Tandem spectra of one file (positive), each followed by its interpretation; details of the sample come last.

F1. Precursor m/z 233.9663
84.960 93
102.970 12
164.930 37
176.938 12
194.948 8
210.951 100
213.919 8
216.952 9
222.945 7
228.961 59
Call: Reads as inorganic or metal-containing ion. Estimated probability 0.80. RT = 15 s

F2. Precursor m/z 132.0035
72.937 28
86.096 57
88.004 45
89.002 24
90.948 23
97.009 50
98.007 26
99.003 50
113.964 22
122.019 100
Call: No formula scored well. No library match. RT = 16 s

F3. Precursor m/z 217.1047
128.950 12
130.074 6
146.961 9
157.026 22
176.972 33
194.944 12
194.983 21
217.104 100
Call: Reads as inorganic or metal-containing ion. Estimated probability 0.80. RT = 32 s

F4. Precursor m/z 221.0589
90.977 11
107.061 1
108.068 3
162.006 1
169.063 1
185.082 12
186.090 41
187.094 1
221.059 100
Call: C10H10ClN4+; most likely C10H9ClN4 as [M+H]+. No structure assigned. Estimated probability 0.87. RT = 51 s.
Fragment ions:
185.082 C10H9N4+ (HCl lost)
186.090 C10H10N4+•
221.059 C10H10ClN4+ (precursor)
Chance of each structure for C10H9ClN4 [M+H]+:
4-N-(6-chloropyridazin-3-yl)benzene-1,4-diamine, Nc1ccc(Nc2ccc(Cl)nn2)cc1 7%
Nc1ccc(Nc2nccc(Cl)n2)cc1 (in silico) 6%
4-N-(5-chloropyrimidin-2-yl)benzene-1,4-diamine, Nc1ccc(Nc2ncc(Cl)cn2)cc1 6%
something else 81%

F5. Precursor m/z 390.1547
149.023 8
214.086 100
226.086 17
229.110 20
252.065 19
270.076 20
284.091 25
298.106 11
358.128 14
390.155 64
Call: C20H24NO7+; most likely C20H23NO7 as [M+H]+. No structure assigned. Estimated probability 0.75. RT = 168 s.
Fragment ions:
149.023 C8H5O3+
214.086 C13H12NO2+ (C7H12O5 lost)
226.086 C14H12NO2+ (C6H12O5 lost)
229.110 C14H15NO2+•
270.076 C15H12NO4+ (C5H12O3 lost)
284.091 C16H14NO4+ (C4H10O3 lost)
298.106 C17H16NO4+ (C3H8O3 lost)
358.128 C19H20NO6+ (CH4O lost)
390.155 C20H24NO7+ (precursor)

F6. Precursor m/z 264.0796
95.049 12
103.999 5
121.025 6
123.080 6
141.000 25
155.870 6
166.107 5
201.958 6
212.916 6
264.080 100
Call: Formula candidates: C12H14N3O2S+ 0.13. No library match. RT = 197 s

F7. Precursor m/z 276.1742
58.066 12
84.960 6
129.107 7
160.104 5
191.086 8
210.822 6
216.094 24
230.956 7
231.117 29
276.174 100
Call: [M+H]+ of C20H21N; best candidate, uncertain: cyclobenzaprine, CN(C)CCC=C1c2ccccc2C=Cc2ccccc21. Estimated probability 0.61. RT = 255 s.
Fragment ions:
58.066 C3H8N+
191.086 C15H11+ (C5H11N lost)
216.094 C17H12+•
231.117 C18H15+ (C2H7N lost)
276.174 C20H22N+ (precursor)
Chance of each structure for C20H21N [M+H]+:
cyclobenzaprine, CN(C)CCC=C1c2ccccc2C=Cc2ccccc21 61%
something else 39%

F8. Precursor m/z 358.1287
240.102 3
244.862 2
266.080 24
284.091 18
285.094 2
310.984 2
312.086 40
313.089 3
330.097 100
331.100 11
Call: C19H20NO6+; most likely C19H19NO6 as [M+H]+. No structure assigned. Estimated probability 0.88. RT = 257 s.
Fragment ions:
266.080 C16H12NO3+ (C3H8O3 lost)
284.091 C16H14NO4+ (C3H6O2 lost)
312.086 C17H14NO5+ (C2H6O lost)
330.097 C17H16NO6+ (C2H4 lost)
Chance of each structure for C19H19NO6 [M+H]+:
CCOC(=O)c1cn2c(cc1=O)-c1cc3c(cc1CC2)OCC(O)CO3 10%
something else 90%

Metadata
Sample origin: Rattus norvegicus
MS platform: maXis
This injection: material: feces; method: C18 reverse-phase LC-MS/MS, positive polarity
Dataset: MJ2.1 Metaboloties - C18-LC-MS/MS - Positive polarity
